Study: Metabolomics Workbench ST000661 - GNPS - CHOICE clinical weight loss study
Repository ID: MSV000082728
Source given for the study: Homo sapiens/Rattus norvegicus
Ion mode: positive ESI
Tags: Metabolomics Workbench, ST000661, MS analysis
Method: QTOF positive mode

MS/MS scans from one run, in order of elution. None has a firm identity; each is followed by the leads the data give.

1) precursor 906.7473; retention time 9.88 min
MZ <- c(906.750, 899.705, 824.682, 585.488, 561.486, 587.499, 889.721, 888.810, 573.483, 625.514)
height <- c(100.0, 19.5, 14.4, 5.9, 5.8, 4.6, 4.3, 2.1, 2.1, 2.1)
Composition C58H100NO6+; not identified further. A better scan would help confirm this.

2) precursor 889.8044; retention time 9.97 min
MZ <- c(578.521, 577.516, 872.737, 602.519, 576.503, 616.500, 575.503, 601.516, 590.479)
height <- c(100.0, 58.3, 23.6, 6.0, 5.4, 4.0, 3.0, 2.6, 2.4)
Ion formula probably C56H106NO6+. What was isolated is the M+1 isotope of that ion.

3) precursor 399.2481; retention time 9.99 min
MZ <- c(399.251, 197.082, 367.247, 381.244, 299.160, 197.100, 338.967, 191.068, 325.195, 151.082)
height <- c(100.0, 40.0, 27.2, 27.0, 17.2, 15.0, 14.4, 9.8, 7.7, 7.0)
Ion formula probably C18H40O7P+. This spectrum alone may not be enough to confirm it.

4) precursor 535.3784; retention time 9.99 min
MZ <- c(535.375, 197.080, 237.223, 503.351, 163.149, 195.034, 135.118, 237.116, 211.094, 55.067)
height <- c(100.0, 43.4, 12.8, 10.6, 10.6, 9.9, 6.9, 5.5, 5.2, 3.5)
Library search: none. Formula: undetermined. Low-mass fragments fit 163.149 C12H19+, 135.118 C10H15+.

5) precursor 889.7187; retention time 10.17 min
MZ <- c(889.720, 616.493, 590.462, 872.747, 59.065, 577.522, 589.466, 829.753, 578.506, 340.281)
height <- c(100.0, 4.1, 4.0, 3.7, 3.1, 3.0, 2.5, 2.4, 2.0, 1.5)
Ion formula probably C56H98NaO6+. Another ion of the same compound would help confirm this.

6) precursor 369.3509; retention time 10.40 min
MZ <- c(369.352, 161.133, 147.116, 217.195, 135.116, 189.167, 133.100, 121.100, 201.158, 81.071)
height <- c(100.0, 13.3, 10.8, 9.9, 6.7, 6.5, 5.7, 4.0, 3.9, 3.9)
Composition C27H45+; not identified further. A better scan would help confirm this.

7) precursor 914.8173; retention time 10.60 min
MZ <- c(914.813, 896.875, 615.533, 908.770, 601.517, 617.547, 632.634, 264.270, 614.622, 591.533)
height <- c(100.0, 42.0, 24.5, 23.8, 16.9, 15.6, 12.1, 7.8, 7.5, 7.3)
Composition C58H108NO6+; not identified further. Likely class: Glycerolipids. Estimated probability 0.99.
Peak formulas, by exact mass: 264.270 = C18H34N+; 591.533 = C38H71O4+; 601.517 = C39H69O4+; 614.622 = C42H80NO+; 615.533 = C40H71O4+; 617.547 = C40H73O4+; 632.634 = C42H82NO2+; 914.813 = precursor

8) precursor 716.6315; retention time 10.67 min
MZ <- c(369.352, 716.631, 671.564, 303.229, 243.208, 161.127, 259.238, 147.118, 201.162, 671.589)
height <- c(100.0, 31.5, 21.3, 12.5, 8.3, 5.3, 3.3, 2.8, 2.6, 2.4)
Composition C49H82NO2+; not identified further. Likely class: Steroids and steroid derivatives. A better scan would help confirm this. Estimated probability 0.96.
Peak formulas, by exact mass: 369.352 = C27H45+; 716.631 = precursor

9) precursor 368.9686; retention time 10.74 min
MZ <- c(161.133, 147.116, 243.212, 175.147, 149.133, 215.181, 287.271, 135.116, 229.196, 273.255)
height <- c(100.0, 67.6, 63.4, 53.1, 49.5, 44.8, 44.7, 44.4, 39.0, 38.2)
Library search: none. Formula: undetermined. Low-mass fragments fit 161.133 C12H17+, 149.133 C11H17+.

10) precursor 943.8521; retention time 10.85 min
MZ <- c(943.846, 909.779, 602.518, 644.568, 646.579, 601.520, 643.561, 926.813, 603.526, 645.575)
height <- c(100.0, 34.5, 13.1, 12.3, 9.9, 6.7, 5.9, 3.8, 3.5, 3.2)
Composition C60H112NO6+; not identified further. What was isolated is the M+1 isotope of that ion.

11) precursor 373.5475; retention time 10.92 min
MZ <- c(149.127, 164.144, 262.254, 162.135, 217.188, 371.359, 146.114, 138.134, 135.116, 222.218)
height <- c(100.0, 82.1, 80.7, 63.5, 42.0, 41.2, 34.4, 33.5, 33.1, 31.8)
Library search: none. Formula: undetermined. Low-mass fragments fit 164.144 C11H18N+, 135.116 C10H15+.

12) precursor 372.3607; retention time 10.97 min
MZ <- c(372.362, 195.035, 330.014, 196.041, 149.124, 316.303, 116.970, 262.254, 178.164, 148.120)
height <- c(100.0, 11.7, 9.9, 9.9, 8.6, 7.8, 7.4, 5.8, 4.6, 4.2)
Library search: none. Formula: undetermined.

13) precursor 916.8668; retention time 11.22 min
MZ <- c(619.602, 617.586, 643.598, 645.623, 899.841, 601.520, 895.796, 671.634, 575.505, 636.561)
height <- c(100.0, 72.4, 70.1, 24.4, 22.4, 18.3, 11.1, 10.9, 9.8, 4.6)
Ion formula probably C59H114NO5+.
Peak formulas, by exact mass: 575.505 = C37H67O4+; 617.586 = C41H77O3+; 619.602 = C41H79O3+; 636.561 = C39H74NO5+; 671.634 = C45H83O3+; 899.841 = C59H111O5+ (loss of NH3)

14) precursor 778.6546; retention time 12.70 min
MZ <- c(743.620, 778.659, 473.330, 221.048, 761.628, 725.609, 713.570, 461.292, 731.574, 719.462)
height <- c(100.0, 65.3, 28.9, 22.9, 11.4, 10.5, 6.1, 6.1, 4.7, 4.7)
Ion formula probably C47H88NO7+. This spectrum alone may not be enough to confirm it. Estimated probability 0.51.
Peak formulas, by exact mass: 725.609 = C47H81O5+ (loss of 2 H2O + NH3); 743.620 = C47H83O6+ (loss of H2O + NH3); 761.628 = C47H85O7+ (loss of NH3); 778.659 = precursor

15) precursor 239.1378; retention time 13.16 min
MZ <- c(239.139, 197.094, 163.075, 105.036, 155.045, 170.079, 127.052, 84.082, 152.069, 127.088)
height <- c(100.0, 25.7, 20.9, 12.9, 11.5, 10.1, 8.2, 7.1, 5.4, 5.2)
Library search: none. Formula: undetermined.

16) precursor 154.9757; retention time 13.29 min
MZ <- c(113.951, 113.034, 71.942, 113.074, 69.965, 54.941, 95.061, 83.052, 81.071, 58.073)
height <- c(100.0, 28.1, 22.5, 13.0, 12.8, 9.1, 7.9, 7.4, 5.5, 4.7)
Likely inorganic or metal-containing ion. Estimated probability 0.80.
